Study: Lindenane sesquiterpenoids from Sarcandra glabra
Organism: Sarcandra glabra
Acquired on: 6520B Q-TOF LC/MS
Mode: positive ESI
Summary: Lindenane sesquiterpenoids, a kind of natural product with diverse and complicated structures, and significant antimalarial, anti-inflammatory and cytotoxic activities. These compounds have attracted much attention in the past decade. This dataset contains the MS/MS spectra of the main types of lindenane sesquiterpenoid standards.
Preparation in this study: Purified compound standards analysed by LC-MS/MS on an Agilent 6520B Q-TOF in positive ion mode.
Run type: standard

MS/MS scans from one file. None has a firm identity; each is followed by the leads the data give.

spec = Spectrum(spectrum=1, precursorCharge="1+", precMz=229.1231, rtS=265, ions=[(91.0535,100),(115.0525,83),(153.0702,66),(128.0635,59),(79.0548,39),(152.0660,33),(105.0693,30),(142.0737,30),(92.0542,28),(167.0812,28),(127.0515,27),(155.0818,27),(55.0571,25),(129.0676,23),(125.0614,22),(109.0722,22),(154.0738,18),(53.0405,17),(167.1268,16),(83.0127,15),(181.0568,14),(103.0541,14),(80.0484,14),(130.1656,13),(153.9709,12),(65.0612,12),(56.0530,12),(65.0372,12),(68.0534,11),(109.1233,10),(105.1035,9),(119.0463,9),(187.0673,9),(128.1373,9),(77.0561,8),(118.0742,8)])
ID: Best ion formula, uncertain: C15H17O2+. Much of the strong signal is not assigned to this ion.

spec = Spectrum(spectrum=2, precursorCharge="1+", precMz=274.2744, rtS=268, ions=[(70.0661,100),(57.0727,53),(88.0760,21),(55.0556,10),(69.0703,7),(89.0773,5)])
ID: Tentatively Lauryldiethanolamine, CCCCCCCCCCCCN(CCO)CCO or a related isomer (C16H35NO2, [M+H]+). A better scan would help confirm this.
Chance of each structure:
- Lauryldiethanolamine, CCCCCCCCCCCCN(CCO)CCO as [M+H]+, p=0.54
- Palmitic acid, CCCCCCCCCCCCCCCC(=O)O as [M+NH4]+, p=0.06
- something else, p=0.40
Peak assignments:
- 88.0760 C4H10NO+
- 70.0661 C4H8N+
- 69.0703 C5H9+

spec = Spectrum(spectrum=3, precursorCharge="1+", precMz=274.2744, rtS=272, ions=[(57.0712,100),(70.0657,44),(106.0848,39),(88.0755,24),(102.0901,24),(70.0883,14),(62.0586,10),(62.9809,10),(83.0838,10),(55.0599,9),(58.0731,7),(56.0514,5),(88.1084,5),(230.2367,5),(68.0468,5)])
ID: Composition C16H36NO2+; not identified further. A better scan would help confirm this.

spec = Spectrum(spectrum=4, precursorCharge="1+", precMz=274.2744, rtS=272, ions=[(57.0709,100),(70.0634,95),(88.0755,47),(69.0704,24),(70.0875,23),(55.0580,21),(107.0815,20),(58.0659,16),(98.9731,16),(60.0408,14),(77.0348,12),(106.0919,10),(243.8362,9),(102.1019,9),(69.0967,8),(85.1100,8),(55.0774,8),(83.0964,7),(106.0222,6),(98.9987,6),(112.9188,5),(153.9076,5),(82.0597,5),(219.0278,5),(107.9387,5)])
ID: Tentatively Lauryldiethanolamine, CCCCCCCCCCCCN(CCO)CCO or a related isomer (C16H35NO2, [M+H]+). Much of the strong signal is not assigned to this ion.
